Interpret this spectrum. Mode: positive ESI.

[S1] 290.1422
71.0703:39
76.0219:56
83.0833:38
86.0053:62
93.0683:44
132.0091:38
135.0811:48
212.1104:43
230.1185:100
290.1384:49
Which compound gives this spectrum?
No formula scored well. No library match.

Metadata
Organism: Homo sapiens
Acquired on: 6545 Q-TOF LC/MS
Data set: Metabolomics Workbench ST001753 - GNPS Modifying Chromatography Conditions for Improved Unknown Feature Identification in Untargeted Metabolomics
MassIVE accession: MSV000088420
